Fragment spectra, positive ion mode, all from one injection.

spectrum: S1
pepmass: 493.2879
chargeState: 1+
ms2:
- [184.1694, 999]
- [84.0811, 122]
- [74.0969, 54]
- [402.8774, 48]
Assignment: Tentative composition C24H42N2NaO7+. Another ion of the same compound would help confirm this. Observed at 187 s.
Peak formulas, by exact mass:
  74.0969 C4H12N+
  84.0811 C5H10N+
  184.1694 C11H22NO+

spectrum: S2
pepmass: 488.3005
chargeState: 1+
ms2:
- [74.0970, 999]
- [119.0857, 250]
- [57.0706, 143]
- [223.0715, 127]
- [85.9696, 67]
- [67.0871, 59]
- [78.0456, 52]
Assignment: Small ions: 119.0857 C9H11+, 74.0970 C4H12N+. Observed at 188 s.

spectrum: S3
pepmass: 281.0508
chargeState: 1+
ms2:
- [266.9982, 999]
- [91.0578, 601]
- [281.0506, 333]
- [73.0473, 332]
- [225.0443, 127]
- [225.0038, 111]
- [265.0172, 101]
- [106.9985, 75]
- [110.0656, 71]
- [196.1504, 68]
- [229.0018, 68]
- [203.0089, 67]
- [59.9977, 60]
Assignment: Likely siloxane background ion. Observed at 195 s.

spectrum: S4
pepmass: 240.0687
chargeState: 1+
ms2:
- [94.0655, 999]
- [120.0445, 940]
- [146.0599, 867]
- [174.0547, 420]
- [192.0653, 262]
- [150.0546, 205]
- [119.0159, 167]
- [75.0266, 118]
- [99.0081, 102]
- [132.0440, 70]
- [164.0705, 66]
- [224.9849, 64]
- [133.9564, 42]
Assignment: [M+H]+ of C11H13NO3S; best candidate, uncertain: Thiobutacin, CSC(CC(=O)c1ccccc1N)C(=O)O. Observed at 197 s.
Peak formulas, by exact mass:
  75.0266 C3H7S+
  94.0655 C6H8N+
  99.0081 C4H3O3+
  119.0159 C4H7O2S+
  120.0445 C7H6NO+
  132.0440 C8H6NO+
  146.0599 C9H8NO+
  150.0546 C8H8NO2+
  164.0705 C9H10NO2+
  174.0547 C10H8NO2+
  192.0653 C10H10NO3+
Possible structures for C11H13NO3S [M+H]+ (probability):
  Thiobutacin, CSC(CC(=O)c1ccccc1N)C(=O)O, p=0.67
  4-anilino-2-methylsulfanyl-4-oxobutanoic acid, CSC(CC(=O)Nc1ccccc1)C(=O)O, p=0.06
  other, p=0.27

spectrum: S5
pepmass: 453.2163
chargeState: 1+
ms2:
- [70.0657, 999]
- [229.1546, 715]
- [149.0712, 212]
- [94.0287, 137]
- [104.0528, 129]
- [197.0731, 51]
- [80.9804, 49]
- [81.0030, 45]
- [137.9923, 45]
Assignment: Formula candidates: C21H33N4O5S+ 0.16. Small ions: 94.0287 C5H4NO+, 70.0657 C4H8N+. Possible markers: 70.0657 (proline immonium). Observed at 201 s.

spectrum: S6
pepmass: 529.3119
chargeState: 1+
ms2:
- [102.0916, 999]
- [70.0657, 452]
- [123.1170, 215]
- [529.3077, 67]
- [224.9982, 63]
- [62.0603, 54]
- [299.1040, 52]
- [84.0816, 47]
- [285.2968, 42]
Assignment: Small ions: 123.1170 C9H15+, 102.0916 C5H12NO+, 62.0603 C2H8NO+. Observed at 202 s.

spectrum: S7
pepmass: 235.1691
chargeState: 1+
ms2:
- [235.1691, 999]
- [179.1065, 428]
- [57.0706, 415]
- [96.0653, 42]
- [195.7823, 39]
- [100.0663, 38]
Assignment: Tentatively 3,5-Ditert-butyl-4-hydroxybenzaldehyde, CC(C)(C)c1cc(C=O)cc(C(C)(C)C)c1O or a related isomer (C15H22O2, [M+H]+). Observed at 203 s.
Peak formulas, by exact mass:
  57.0706 C4H9+
  179.1065 C11H15O2+
  235.1691 precursor
Possible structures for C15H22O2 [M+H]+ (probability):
  3,5-Ditert-butyl-4-hydroxybenzaldehyde, CC(C)(C)c1cc(C=O)cc(C(C)(C)C)c1O, p=0.41
  3,5-Di-tert-butylsalicylaldehyde, CC(C)(C)c1cc(C=O)c(O)c(C(C)(C)C)c1, p=0.09
  1-(3-tert-butyl-4-hydroxy-5-propan-2-ylphenyl)ethanone, CC(=O)c1cc(C(C)C)c(O)c(C(C)(C)C)c1, p=0.04
  other, p=0.46

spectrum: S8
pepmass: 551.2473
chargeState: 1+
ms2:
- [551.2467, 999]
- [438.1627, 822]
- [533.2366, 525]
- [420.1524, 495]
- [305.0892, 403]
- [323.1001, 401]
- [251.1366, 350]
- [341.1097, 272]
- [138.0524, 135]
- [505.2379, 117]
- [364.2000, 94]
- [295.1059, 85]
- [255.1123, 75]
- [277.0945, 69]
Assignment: Likely formula C27H36N4O7 ([M+Na]+, ion C27H36N4NaO7+). Observed at 204 s.
Peak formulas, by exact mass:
  138.0524 C5H9NNaO2+
  251.1366 C11H20N2NaO3+
  255.1123 C15H15N2O2+
  295.1059 C15H16N2NaO3+
  341.1097 C13H17N4O7+
  364.2000 C20H27N3NaO2+
  533.2366 C27H34N4NaO6+
  551.2467 precursor

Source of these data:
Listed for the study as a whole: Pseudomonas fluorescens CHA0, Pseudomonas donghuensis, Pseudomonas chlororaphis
Acquired on: Q Exactive HF
Preparation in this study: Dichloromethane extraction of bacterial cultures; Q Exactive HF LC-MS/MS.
Extract: dichloromethane
Project: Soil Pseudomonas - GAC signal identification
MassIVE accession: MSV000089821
